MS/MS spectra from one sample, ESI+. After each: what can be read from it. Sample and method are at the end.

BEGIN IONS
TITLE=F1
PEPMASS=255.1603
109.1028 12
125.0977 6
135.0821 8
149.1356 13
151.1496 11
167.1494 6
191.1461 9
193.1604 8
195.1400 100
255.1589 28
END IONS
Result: C14H23O4+; most likely C14H22O4 as [M+H]+. No structure assigned. Estimated probability 0.87. Eluted at 384 s.
Peak assignments: 109.1028 C8H13+ (C6H10O4 lost); 125.0977 C8H13O+ (C6H10O3 lost); 135.0821 C9H11O+ (C5H12O3 lost); 151.1496 C11H19+ (C3H4O4 lost); 193.1604 C13H21O+ (CH2O3 lost); 195.1400 C12H19O2+ (C2H4O2 lost); 255.1589 C14H23O4+ precursor

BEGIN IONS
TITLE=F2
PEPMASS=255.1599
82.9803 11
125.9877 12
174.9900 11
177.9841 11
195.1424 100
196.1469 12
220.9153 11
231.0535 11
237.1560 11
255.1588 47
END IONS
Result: Composition C14H23O4+; not identified further. This scan alone may not settle the call. Some main peaks are unassigned, so the spectrum may be mixed. Eluted at 387 s.

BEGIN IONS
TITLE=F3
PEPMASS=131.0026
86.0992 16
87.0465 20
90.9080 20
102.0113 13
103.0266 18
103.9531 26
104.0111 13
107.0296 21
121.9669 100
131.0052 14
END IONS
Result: Likely inorganic or metal-containing ion. Estimated probability 0.80. Eluted at 387 s.

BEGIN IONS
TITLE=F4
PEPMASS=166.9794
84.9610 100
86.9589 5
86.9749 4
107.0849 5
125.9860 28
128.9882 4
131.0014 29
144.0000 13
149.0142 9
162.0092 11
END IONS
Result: Likely iron adduct ion: FeC6H7O2+. Estimated probability 0.90. Eluted at 392 s.

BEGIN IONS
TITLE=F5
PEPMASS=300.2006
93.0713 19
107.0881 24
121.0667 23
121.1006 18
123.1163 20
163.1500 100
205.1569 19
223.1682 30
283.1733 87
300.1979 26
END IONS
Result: Tentative composition C16H30NO2S+. This scan alone may not settle the call. Estimated probability 0.90. Eluted at 393 s.
Peak assignments: 93.0713 C7H9+; 121.0667 C8H9O+ (C8H21NOS lost); 163.1500 C12H19+ (C4H11NO2S lost); 283.1733 C16H27O2S+ (NH3 lost)

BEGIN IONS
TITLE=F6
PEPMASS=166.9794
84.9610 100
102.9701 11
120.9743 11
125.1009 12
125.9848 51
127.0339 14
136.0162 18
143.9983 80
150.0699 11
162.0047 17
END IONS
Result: Likely iron adduct ion: FeC6H7O2+. Estimated probability 0.90. Eluted at 394 s.

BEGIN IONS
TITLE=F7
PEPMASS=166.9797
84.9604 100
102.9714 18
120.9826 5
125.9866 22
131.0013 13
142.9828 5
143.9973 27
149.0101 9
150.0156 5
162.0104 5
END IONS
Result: Likely iron adduct ion: FeC6H7O2+. Estimated probability 0.90. Eluted at 395 s.

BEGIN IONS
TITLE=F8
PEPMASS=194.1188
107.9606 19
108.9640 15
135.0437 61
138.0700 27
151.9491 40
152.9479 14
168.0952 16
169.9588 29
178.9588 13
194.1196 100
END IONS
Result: Tentative composition C11H16NO2+. This scan alone may not settle the call. Some main peaks are unassigned, so the spectrum may be mixed. Eluted at 396 s.

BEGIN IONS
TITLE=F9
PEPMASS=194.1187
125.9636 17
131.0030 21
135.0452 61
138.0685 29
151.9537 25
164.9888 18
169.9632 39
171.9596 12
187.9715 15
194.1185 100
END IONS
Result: Tentative composition C11H16NO2+. This scan alone may not settle the call. Some main peaks are unassigned, so the spectrum may be mixed. Eluted at 397 s.

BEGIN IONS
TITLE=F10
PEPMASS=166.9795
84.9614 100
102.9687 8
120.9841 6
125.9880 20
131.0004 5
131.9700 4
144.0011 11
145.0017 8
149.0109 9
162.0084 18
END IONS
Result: Likely iron adduct ion: FeC6H7O2+. Estimated probability 0.90. Eluted at 397 s.

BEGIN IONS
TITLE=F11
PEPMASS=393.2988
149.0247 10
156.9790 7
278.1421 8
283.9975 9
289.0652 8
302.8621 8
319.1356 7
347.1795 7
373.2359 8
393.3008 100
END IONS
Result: Tentative composition C22H42NaO4+. Another ion of the same compound would help confirm this. Eluted at 398 s.

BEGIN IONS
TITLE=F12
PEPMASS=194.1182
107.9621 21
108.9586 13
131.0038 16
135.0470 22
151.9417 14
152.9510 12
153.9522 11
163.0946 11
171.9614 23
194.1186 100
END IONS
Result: Tentative composition C11H16NO2+. This scan alone may not settle the call. Some main peaks are unassigned, so the spectrum may be mixed. Eluted at 398 s.

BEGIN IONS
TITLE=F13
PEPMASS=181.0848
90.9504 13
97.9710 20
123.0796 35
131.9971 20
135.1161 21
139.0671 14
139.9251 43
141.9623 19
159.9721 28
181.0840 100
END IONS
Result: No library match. No formula scored well. Eluted at 398 s.

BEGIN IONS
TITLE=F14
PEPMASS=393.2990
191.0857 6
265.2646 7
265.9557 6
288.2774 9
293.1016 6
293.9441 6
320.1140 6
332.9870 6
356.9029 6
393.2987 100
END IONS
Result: Tentative composition C22H42NaO4+. Another ion of the same compound would help confirm this. Eluted at 400 s.

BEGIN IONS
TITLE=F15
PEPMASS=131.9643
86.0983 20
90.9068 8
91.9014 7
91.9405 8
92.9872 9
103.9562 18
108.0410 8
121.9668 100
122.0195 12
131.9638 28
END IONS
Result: Likely inorganic or metal-containing ion. Estimated probability 0.80. Eluted at 402 s.

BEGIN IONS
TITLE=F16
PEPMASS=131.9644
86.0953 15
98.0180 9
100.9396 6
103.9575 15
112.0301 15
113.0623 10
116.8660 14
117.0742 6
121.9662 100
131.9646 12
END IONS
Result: Likely inorganic or metal-containing ion. This scan alone may not settle the call. Estimated probability 0.78. Eluted at 403 s.

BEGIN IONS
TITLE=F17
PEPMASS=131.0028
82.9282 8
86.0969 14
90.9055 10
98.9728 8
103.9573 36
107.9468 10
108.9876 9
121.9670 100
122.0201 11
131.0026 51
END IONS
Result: Likely inorganic or metal-containing ion. Estimated probability 0.80. Eluted at 407 s.

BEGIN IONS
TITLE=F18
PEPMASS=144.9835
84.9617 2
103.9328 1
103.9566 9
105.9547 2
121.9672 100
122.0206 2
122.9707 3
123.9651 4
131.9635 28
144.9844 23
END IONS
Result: Likely chromium adduct ion: CrC2H7NO3+. This scan alone may not settle the call. Estimated probability 0.83. Eluted at 414 s.

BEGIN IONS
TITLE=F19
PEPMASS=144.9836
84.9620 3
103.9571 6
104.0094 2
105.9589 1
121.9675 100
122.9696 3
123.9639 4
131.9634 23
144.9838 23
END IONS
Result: Likely chromium adduct ion: CrC2H7NO3+. This scan alone may not settle the call. Estimated probability 0.80. Eluted at 415 s.

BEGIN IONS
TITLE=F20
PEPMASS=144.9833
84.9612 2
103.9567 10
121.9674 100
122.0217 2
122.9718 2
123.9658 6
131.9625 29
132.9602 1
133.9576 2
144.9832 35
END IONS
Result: Likely chromium adduct ion: CrC2H7NO3+. This scan alone may not settle the call. Estimated probability 0.82. Eluted at 416 s.

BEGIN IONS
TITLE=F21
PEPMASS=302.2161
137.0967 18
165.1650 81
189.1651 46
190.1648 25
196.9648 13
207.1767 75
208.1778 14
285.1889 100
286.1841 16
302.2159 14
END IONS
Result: Tentative composition C16H32NO2S+. This scan alone may not settle the call. Estimated probability 0.89. Eluted at 417 s.
Peak assignments: 137.0967 C9H13O+ (C7H19NOS lost); 165.1650 C12H21+ (C4H11NO2S lost); 189.1651 C14H21+ (C2H11NO2S lost); 190.1648 C10H24NS+ (C6H8O2 lost); 207.1767 C14H23O+ (C2H9NOS lost); 285.1889 C16H29O2S+ (NH3 lost); 286.1841 C15H28NO2S+ (CH4 lost); 302.2159 C16H32NO2S+ precursor

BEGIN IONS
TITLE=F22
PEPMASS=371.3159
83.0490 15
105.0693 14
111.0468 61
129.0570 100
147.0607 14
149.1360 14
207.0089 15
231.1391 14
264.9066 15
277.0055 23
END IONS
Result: Tentative composition C22H43O4+. Some main peaks are unassigned, so the spectrum may be mixed. Eluted at 417 s.

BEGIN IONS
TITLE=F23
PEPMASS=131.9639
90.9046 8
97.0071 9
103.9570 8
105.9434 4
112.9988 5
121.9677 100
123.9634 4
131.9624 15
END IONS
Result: Likely inorganic or metal-containing ion. Estimated probability 0.80. Eluted at 423 s.

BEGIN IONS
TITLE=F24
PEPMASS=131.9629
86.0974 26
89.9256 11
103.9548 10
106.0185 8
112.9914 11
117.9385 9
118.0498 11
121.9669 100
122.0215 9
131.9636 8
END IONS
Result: Likely inorganic or metal-containing ion. This scan alone may not settle the call. Estimated probability 0.76. Eluted at 425 s.

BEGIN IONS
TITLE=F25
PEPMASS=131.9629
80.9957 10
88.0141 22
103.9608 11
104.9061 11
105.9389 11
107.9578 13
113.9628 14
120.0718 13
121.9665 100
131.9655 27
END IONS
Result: Likely inorganic or metal-containing ion. Estimated probability 0.65. Eluted at 427 s.

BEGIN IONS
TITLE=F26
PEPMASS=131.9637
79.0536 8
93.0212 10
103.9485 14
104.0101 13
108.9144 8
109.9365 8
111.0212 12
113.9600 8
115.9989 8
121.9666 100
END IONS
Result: Likely inorganic or metal-containing ion. This scan alone may not settle the call. Estimated probability 0.78. Eluted at 427 s.

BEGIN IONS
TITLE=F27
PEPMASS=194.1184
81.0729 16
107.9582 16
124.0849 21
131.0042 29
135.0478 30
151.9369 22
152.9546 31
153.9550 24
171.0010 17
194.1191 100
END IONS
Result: Tentative composition C11H16NO2+. This scan alone may not settle the call. Some main peaks are unassigned, so the spectrum may be mixed. Eluted at 430 s.

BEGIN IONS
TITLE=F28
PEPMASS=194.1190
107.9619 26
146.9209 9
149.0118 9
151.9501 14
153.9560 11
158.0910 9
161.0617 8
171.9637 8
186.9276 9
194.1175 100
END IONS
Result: Likely inorganic or metal-containing ion. This scan alone may not settle the call. Estimated probability 0.78. Eluted at 432 s.

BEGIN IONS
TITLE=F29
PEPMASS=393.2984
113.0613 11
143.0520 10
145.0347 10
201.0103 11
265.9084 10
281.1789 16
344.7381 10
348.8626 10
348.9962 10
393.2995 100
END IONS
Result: Tentative composition C22H42NaO4+. Another ion of the same compound would help confirm this. Eluted at 433 s.

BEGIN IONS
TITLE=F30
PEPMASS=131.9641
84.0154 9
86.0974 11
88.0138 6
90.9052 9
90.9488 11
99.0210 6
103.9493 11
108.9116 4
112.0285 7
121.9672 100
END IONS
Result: Likely inorganic or metal-containing ion. Estimated probability 0.80. Eluted at 437 s.

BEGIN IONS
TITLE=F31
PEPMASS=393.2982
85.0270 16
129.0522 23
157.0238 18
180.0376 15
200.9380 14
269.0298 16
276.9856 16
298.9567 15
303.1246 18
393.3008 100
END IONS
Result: Tentative composition C22H42NaO4+. Another ion of the same compound would help confirm this. Some main peaks are unassigned, so the spectrum may be mixed. Eluted at 438 s.

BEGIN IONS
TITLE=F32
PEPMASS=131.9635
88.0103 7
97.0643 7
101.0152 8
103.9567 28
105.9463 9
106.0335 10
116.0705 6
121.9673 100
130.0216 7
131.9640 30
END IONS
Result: Likely inorganic or metal-containing ion. This scan alone may not settle the call. Estimated probability 0.78. Eluted at 438 s.

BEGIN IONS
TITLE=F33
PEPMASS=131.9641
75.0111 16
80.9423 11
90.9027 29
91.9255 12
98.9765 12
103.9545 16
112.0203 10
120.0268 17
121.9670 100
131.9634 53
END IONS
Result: Likely inorganic or metal-containing ion. Estimated probability 0.80. Eluted at 439 s.

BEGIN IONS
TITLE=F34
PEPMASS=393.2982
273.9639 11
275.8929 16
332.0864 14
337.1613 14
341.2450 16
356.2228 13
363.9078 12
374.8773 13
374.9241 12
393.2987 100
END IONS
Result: Tentative composition C22H42NaO4+. Another ion of the same compound would help confirm this. Some main peaks are unassigned, so the spectrum may be mixed. Eluted at 440 s.

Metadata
Source: Mus musculus
Acquired on: maXis 4G
Study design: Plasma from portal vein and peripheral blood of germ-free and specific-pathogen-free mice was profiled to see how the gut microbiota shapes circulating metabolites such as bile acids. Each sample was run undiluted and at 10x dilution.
Sample metadata: extract: methanol; setting: germ-free; material: peripheral blood plasma; dose: 10x dilution
Study: GF vs SPF murine portal peripheral blood
Repository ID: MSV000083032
